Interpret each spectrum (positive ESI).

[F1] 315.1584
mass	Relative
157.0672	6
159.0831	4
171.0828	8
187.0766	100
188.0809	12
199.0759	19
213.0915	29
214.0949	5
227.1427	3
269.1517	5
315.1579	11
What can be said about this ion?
Tentatively CC(=O)c1ccc2c(c1)C(=O)CC1C(C)(C(=O)O)CCCC21C (C19H22O4, [M+H]+). Class: Prenol lipids. It comes off at 4.7 min.
Ranked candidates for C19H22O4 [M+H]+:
CC(=O)c1ccc2c(c1)C(=O)CC1C(C)(C(=O)O)CCCC21C, p=60%
other, p=40%
Annotated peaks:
187.0766 C12H11O2+
199.0759 C13H11O2+
213.0915 C14H13O2+
315.1579 C19H23O4+ precursor

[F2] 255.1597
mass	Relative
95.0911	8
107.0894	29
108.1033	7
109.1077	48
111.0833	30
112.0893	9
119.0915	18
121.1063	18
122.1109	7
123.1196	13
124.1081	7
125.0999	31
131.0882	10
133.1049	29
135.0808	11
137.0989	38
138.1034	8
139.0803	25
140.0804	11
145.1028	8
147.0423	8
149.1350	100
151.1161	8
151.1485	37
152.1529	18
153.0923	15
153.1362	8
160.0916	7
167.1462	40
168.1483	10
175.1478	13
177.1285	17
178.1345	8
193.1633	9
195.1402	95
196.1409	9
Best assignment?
Ion formula C14H23O4+; adduct and structure open. A better scan would help confirm this. Much of the strong signal is not assigned to this ion. It comes off at 4.7 min.

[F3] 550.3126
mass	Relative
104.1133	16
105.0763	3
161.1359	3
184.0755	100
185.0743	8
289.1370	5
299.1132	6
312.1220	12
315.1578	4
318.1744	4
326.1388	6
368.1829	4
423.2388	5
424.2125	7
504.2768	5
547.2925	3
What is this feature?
Tentatively the lipid PS 20:0 (C26H50NO10P, [M+H-H2O]+). It comes off at 4.8 min.
Annotated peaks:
312.1220 C11H23NO7P+
315.1578 C12H28O7P+
326.1388 C12H25NO7P+
368.1829 C15H31NO7P+
424.2125 C18H35NO8P+
504.2768 C24H43NO8P+ (C2H6O lost)

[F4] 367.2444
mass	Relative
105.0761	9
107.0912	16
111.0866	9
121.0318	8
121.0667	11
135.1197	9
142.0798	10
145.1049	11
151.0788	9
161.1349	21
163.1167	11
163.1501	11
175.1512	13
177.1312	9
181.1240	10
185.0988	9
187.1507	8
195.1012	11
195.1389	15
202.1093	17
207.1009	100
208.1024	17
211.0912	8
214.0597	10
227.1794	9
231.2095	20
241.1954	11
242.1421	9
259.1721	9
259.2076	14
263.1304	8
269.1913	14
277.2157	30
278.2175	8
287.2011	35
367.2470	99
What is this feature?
Ion formula probably C19H36NaO5+. It comes off at 4.9 min.
Annotated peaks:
181.1240 C11H17O2+
195.1012 C9H16NaO3+
195.1389 C12H19O2+
207.1009 C10H16NaO3+
227.1794 C17H23+
259.2076 C18H27O+
277.2157 C16H30NaO2+ (C3H6O3 lost)
367.2470 C19H36NaO5+ precursor

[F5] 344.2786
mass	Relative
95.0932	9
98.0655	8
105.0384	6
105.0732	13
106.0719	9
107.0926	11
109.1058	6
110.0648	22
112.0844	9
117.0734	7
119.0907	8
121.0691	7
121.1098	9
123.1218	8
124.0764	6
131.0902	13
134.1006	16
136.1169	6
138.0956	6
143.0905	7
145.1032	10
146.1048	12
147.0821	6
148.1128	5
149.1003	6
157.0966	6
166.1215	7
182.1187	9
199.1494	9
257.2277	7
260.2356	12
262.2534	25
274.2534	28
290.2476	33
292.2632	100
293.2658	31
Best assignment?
Ion formula C19H38NO4+; adduct and structure open. It comes off at 4.9 min.

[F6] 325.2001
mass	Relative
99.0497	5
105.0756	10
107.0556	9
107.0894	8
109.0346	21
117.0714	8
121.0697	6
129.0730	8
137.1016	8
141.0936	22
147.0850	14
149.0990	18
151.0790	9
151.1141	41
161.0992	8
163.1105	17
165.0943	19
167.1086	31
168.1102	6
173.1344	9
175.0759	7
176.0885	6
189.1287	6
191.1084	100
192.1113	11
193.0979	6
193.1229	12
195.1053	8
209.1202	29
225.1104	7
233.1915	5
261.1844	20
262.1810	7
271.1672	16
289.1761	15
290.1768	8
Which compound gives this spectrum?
Low-mass fragments fit 173.1344 C13H17+, 117.0714 C9H9+. No formula scored well. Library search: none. It comes off at 5.0 min.

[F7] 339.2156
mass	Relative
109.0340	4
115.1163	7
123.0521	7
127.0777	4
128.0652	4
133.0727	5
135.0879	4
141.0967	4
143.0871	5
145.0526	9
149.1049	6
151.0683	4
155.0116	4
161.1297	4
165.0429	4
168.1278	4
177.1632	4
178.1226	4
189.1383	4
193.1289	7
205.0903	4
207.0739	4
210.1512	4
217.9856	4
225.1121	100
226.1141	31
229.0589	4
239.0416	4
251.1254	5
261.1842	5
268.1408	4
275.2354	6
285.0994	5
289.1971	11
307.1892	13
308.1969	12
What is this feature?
Ion formula probably C19H31O5+. A better scan would help confirm this. It comes off at 5.0 min.
Annotated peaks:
143.0871 C11H11+
225.1121 C12H17O4+

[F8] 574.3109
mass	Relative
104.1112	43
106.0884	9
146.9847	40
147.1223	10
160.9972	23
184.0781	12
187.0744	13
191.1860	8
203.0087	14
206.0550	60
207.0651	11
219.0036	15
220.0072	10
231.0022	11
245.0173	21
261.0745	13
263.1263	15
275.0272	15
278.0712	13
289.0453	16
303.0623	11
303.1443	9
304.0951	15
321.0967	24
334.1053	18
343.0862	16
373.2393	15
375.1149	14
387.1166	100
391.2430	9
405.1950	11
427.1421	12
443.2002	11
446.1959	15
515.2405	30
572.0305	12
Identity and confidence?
Ion formula probably C26H50NNaO9P+. It comes off at 5.1 min.
Annotated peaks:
146.9847 C4H4O4P+
160.9972 C3H7NaO4P+
203.0087 C5H9NaO5P+
206.0550 C5H14NNaO4P+
219.0036 C5H9NaO6P+
263.1263 C13H20NaO4+
289.0453 C9H15NaO7P+
303.0623 C10H17NaO7P+
391.2430 C23H36O3P+
405.1950 C18H32NO7P+•
446.1959 C18H34NNaO8P+
515.2405 C23H41NaO9P+ (C3H9N lost)

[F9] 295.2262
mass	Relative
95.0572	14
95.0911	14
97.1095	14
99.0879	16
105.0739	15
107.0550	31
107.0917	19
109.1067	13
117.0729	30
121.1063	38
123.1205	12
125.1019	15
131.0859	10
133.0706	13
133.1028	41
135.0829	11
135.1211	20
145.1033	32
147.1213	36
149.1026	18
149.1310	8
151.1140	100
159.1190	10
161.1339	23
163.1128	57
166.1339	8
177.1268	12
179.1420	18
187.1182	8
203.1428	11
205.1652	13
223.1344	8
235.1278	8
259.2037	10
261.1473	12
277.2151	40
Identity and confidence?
Ion formula C18H31O3+; adduct and structure open. A better scan would help confirm this. Much of the strong signal is not assigned to this ion. It comes off at 5.1 min.

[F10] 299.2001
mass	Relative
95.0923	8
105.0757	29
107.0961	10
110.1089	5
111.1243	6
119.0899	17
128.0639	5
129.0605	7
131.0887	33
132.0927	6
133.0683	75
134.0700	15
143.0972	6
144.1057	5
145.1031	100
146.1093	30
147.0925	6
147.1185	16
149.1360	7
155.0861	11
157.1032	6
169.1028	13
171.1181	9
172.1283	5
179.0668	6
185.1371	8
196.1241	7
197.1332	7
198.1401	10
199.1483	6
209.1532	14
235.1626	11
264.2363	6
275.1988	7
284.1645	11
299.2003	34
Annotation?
Ion C20H27O2+, likely [M+H]+ of C20H26O2; structure open. Much of the strong signal is not assigned to this ion. It comes off at 5.1 min.

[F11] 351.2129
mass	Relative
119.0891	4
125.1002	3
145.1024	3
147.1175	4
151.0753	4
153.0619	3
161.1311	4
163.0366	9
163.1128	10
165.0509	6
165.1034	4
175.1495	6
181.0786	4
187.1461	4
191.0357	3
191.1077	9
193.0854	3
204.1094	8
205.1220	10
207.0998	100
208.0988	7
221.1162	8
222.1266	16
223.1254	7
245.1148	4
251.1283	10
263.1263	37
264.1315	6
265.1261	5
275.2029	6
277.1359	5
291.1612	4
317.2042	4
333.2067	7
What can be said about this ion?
Ion C18H32NaO5+, likely [M+Na]+ of C18H32O5; structure open. A better scan would help confirm this. It comes off at 5.2 min.
Annotated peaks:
147.1175 C11H15+
163.0366 C7H8NaO3+
163.1128 C11H15O+
175.1495 C13H19+
191.1077 C12H15O2+
205.1220 C11H18NaO2+
207.0998 C10H16NaO3+
221.1162 C11H18NaO3+
251.1283 C12H20NaO4+
263.1263 C13H20NaO4+ (C5H12O lost)
275.2029 C18H27O2+ (H5NaO3 lost)
333.2067 C18H30NaO4+ (H2O lost)

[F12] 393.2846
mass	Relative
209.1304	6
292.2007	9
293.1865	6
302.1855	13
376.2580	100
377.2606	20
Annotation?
Ion formula probably C21H37N4O3+. This ion alone may not settle the call. It comes off at 5.2 min.

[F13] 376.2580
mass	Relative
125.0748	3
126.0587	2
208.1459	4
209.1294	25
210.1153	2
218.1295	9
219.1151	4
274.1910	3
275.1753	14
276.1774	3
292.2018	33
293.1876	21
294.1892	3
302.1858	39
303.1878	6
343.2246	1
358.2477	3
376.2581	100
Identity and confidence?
Candidate ion formulas, none certain: C21H34N3O3+ (score 0.88, explains 73%). Top candidate: [M+H]+ of C21H33N3O3. Assuming C21H34N3O3+: assigned ions: 302.1858 C17H24N3O2+, 293.1876 C16H25N2O3+, 292.2018 C16H26N3O2+, 275.1753 C16H23N2O2+, 274.1910 C16H24N3O+, 219.1151 C12H15N2O2+, 218.1295 C12H16N3O+, 209.1294 C11H17N2O2+, 208.1459 C11H18N3O+. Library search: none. It comes off at 5.2 min.

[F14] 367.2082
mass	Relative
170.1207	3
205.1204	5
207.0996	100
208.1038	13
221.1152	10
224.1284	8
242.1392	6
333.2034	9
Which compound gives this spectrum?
Tentatively the lipid FA 18:2;O4 (C18H32O6, [M+Na]+). It comes off at 5.3 min.
Annotated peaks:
205.1204 C11H18NaO2+
207.0996 C10H16NaO3+
221.1152 C11H18NaO3+

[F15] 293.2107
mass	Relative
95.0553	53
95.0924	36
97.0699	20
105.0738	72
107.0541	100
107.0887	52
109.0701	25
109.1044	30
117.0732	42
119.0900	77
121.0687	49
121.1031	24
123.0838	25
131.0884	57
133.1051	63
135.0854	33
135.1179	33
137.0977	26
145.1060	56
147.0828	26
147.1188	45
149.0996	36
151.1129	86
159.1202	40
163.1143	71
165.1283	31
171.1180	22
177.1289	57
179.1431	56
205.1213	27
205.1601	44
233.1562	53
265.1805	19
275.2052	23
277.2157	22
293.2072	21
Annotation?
Ion formula C18H29O3+; adduct and structure open. Much of the strong signal is not assigned to this ion. It comes off at 5.3 min.

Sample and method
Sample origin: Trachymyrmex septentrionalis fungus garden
MS platform: maXis
Sample: time: day 2; treatment: PBS control; material: fungus garden; extract: dichloromethane:methanol 2:1
Project: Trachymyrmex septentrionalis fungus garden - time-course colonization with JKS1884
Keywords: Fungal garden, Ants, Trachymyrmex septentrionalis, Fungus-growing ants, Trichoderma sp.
